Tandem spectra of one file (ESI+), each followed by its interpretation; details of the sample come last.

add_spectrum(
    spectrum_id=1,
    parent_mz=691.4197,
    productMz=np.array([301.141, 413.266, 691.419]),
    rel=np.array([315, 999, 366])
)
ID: The ion is C40H60NaO8+. A better scan would help confirm this. RT = 8.4 min.
Fragment ions: 301.141: C16H22NaO4+ | 691.419: C40H60NaO8+ precursor

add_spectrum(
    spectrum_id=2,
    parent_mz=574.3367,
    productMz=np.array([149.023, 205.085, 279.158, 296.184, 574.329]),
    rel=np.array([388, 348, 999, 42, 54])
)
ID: [2M+NH4]+ of C16H22O4; probably Dibutyl phthalate, CCCCOC(=O)c1ccccc1C(=O)OCCCC or a near isomer. Likely class: Benzene and substituted derivatives. This ion alone may not settle the call. RT = 8.1 min.
Fragment ions: 149.023: C8H5O3+ | 205.085: C12H13O3+ | 279.158: C16H23O4+ | 296.184: C16H26NO4+

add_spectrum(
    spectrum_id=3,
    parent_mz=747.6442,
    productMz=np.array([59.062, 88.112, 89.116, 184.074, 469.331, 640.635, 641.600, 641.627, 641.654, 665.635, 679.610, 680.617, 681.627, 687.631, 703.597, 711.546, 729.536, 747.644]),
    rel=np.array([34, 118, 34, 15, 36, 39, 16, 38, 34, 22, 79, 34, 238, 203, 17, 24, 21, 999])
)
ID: Best ion formula, uncertain: C49H83N2O3+. This ion alone may not settle the call. RT = 9.3 min.
Fragment ions: 88.112: C5H14N+ | 665.635: C45H81N2O+ | 679.610: C45H79N2O2+ | 680.617: C45H80N2O2+• | 681.627: C45H81N2O2+ | 687.631: C48H81NO+• | 703.597: C48H79O3+ | 747.644: C49H83N2O3+ precursor

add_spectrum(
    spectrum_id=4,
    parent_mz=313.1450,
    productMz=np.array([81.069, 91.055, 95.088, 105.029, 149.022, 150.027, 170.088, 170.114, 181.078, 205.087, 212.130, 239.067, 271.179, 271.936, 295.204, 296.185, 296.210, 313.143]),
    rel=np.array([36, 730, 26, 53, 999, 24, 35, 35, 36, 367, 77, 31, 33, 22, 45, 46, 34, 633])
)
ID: [M+H]+ of C19H20O4; a weak lead is Benzyl butyl phthalate, CCCCOC(=O)c1ccccc1C(=O)OCc1ccccc1 or something close to it. The call may need more than this one scan. RT = 8.0 min.
Fragment ions: 91.055: C7H7+ | 149.022: C8H5O3+ | 205.087: C12H13O3+ | 313.143: C19H21O4+ precursor
Ranked candidates for C19H20O4 [M+H]+: Benzyl butyl phthalate, CCCCOC(=O)c1ccccc1C(=O)OCc1ccccc1: 0.51 | something else: 0.49

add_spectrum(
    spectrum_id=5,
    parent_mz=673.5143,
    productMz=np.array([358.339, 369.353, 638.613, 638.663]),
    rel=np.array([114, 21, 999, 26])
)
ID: Likely inorganic or metal-containing ion. RT = 9.3 min

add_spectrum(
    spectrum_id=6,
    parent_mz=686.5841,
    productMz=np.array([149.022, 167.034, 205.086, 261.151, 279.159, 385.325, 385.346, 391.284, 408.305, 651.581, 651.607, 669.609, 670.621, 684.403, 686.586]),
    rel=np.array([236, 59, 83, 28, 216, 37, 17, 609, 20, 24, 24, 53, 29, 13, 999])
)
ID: A weak lead: Cer 42:2;O2, C42H81NO3, [M+K]+. This ion alone may not settle the call. RT = 8.5 min.
Fragment ions: 385.325: C25H46K+ | 686.586: C42H81KNO3+ precursor

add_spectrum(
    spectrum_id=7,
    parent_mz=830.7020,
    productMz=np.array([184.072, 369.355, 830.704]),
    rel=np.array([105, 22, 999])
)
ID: Likely the lipid PC O-40:1 (C48H96NO7P, [M+H]+). A better scan would help confirm this. RT = 8.7 min.
Fragment ions: 184.072: C5H15NO4P+ | 830.704: C48H97NO7P+ precursor

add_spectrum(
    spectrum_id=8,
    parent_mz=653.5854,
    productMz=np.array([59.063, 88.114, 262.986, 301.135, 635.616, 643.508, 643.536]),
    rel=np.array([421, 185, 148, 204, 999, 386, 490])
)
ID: The ion is C39H77N2O5+. This ion alone may not settle the call. RT = 8.1 min

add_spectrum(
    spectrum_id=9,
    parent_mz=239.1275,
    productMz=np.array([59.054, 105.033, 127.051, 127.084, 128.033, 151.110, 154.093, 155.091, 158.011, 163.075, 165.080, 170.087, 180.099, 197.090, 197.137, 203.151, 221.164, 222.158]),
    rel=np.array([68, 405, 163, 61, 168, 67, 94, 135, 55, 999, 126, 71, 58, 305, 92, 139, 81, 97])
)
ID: C13H19O4+; most likely C13H18O4 as [M+H]+. No structure assigned. RT = 8.3 min.
Fragment ions: 105.033: C7H5O+ | 163.075: C10H11O2+
Ranked candidates for C13H18O4 [M+H]+: 1-(2-hydroxypropoxy)propan-2-yl benzoate, CC(O)COCC(C)OC(=O)c1ccccc1: 0.10 | something else: 0.90

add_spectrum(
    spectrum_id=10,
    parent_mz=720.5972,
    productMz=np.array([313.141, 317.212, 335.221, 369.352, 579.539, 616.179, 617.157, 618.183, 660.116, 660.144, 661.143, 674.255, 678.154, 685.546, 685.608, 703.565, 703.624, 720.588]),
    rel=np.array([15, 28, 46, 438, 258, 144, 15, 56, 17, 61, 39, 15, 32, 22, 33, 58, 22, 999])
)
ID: Best ion formula, uncertain: C47H78NO4+. A better scan would help confirm this. RT = 9.1 min.
Fragment ions: 317.212: C20H29O3+ | 335.221: C20H31O4+ | 369.352: C27H45+ | 579.539: C40H69NO+• | 703.565: C47H75O4+ | 720.588: C47H78NO4+ precursor

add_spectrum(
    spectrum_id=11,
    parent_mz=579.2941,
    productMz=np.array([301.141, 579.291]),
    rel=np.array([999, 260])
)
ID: The ion is C32H44NaO8+. A better scan would help confirm this. RT = 8.1 min

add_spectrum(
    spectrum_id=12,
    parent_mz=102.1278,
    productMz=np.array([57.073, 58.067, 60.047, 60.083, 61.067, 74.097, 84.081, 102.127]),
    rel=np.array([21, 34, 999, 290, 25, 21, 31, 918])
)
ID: Best ion formula, uncertain: C6H16N+. Some main peaks are unassigned, so the spectrum may be mixed. RT = 8.1 min

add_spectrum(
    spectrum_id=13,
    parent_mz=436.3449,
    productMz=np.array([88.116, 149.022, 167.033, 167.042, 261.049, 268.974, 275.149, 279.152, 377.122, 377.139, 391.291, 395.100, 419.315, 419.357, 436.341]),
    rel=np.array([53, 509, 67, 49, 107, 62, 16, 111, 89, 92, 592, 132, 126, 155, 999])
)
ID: The ion is C26H46NO4+. A better scan would help confirm this. RT = 8.2 min

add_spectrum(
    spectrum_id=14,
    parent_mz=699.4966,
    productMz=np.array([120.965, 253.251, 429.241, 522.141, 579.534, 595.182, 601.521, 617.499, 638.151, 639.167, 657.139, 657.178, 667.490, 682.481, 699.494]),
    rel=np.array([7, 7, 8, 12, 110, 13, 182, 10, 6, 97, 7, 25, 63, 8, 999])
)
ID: The ion is C37H73NaO8P+. A better scan would help confirm this. RT = 8.1 min

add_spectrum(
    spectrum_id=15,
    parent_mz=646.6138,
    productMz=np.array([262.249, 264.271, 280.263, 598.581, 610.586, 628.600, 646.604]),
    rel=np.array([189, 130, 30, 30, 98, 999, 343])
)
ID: Best ion formula, uncertain: C40H81NNaO3+. This ion alone may not settle the call. RT = 8.2 min.
Fragment ions: 262.249: C16H33NNa+ | 628.600: C40H79NNaO2+ | 646.604: C40H81NNaO3+ precursor

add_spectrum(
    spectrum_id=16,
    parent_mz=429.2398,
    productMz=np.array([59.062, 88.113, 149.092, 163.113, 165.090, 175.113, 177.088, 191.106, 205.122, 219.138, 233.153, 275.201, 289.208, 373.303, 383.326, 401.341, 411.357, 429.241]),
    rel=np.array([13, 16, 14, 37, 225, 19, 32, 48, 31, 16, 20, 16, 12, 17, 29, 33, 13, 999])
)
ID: Best ion formula, uncertain: C24H38KO4+. This ion alone may not settle the call. RT = 8.4 min.
Fragment ions: 165.090: C10H13O2+ | 191.106: C12H15O2+ | 205.122: C13H17O2+ | 219.138: C14H19O2+ | 233.153: C15H21O2+ | 275.201: C18H27O2+ | 429.241: C24H38KO4+ precursor

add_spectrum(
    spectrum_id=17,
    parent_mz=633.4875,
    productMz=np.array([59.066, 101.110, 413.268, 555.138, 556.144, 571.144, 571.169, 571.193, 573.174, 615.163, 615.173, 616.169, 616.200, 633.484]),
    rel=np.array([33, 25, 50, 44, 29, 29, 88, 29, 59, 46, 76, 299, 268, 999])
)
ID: The ion is C37H70KO5+. This ion alone may not settle the call. RT = 8.1 min

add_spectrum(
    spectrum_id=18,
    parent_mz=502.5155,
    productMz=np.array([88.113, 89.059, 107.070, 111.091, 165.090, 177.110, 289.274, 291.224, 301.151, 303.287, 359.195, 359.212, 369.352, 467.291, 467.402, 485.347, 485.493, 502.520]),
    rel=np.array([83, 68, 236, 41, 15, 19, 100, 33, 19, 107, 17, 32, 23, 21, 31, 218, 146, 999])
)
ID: Best ion formula, uncertain: C31H68NO3+. RT = 8.4 min.
Fragment ions: 107.070: C4H11O3+ | 289.274: C17H37O3+ | 303.287: C18H39O3+ | 485.493: C31H65O3+ | 502.520: C31H68NO3+ precursor

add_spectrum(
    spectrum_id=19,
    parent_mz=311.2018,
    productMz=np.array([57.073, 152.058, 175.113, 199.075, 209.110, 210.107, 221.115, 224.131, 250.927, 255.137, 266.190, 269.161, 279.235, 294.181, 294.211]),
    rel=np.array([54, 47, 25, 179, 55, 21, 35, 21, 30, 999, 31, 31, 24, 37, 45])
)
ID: Best ion formula, uncertain: C21H27O2+. RT = 8.1 min.
Fragment ions: 199.075: C13H11O2+ | 255.137: C17H19O2+
Ranked candidates for C21H26O2 [M+H]+: CC(C)(C)c1cc(C=C2C=CC=CC2=O)cc(C(C)(C)C)c1O: 0.06 | (3,5-ditert-butyl-4-hydroxyphenyl)-phenylmethanone, CC(C)(C)c1cc(C(=O)c2ccccc2)cc(C(C)(C)C)c1O: 0.05 | CC(C)Cc1cc(C=C2C=CC(=O)C=C2)cc(CC(C)C)c1O: 0.05 | something else: 0.84

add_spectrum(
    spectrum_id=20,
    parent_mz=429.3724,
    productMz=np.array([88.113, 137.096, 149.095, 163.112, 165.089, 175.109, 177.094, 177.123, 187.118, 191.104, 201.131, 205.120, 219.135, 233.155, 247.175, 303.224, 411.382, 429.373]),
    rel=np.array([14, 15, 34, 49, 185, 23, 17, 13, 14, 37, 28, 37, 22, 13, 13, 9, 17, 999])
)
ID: Best ion formula, uncertain: C29H49O2+. A better scan would help confirm this. RT = 8.0 min

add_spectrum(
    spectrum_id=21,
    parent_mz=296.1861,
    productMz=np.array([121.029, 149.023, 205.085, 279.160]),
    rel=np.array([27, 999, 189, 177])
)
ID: [M+NH4]+ of C16H22O4; probably Dibutyl phthalate, CCCCOC(=O)c1ccccc1C(=O)OCCCC or a near isomer. Likely class: Benzene and substituted derivatives. RT = 8.1 min.
Fragment ions: 149.023: C8H5O3+ | 279.160: C16H23O4+
Ranked candidates for C16H22O4 [M+NH4]+: Dibutyl phthalate, CCCCOC(=O)c1ccccc1C(=O)OCCCC: 0.45 | Diisobutyl phthalate, CC(C)COC(=O)c1ccccc1C(=O)OCC(C)C: 0.03 | something else: 0.52

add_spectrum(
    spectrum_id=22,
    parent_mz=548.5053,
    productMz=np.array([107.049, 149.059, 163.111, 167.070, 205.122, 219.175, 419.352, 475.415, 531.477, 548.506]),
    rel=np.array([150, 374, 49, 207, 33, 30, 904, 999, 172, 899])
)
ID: [M+NH4]+ of C35H62O3; probably Irganox 1076, CCCCCCCCCCCCCCCCCCOC(=O)CCc1cc(C(C)(C)C)c(O)c(C(C)(C)C)c1 or a near isomer. Likely class: Fatty Acyls. RT = 8.2 min.
Fragment ions: 107.049: C7H7O+ | 149.059: C9H9O2+ | 163.111: C11H15O+ | 167.070: C9H11O3+ | 419.352: C27H47O3+ | 475.415: C31H55O3+ | 531.477: C35H63O3+ | 548.506: C35H66NO3+ precursor
Ranked candidates for C35H62O3 [M+NH4]+: Irganox 1076, CCCCCCCCCCCCCCCCCCOC(=O)CCc1cc(C(C)(C)C)c(O)c(C(C)(C)C)c1: 0.77 | octadecyl 3-(2,3-ditert-butyl-4-hydroxyphenyl)propanoate, CCCCCCCCCCCCCCCCCCOC(=O)CCc1ccc(O)c(C(C)(C)C)c1C(C)(C)C: 0.03 | something else: 0.20

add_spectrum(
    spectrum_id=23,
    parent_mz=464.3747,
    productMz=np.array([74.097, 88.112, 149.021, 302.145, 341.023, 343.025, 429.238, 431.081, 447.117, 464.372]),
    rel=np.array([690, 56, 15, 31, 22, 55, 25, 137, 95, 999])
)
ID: Best ion formula, uncertain: C28H50NO4+. RT = 8.2 min.
Fragment ions: 74.097: C4H12N+ | 88.112: C5H14N+ | 464.372: C28H50NO4+ precursor

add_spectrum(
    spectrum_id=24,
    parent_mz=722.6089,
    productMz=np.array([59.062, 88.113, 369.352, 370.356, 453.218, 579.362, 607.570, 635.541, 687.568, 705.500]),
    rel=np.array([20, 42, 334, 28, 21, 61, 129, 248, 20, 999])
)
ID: The ion is C47H80NO4+. A better scan would help confirm this. RT = 8.9 min

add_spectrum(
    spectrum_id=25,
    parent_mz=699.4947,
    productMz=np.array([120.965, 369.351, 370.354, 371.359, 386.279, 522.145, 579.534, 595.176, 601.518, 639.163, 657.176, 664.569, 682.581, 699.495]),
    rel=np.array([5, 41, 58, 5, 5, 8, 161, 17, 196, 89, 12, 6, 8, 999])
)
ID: C37H73NaO8P+; most likely C37H73O8P as [M+Na]+. No structure assigned. RT = 8.8 min.
Fragment ions: 579.534: C35H72NaO4+ | 601.518: C37H70NaO4+ | 699.495: C37H73NaO8P+ precursor

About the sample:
Species: Mus musculus
Sample metadata: treatment: high-fat diet plus streptozotocin, diet reversed to control; material: plasma; strain: C57BL/6; time: 24 weeks of age
Data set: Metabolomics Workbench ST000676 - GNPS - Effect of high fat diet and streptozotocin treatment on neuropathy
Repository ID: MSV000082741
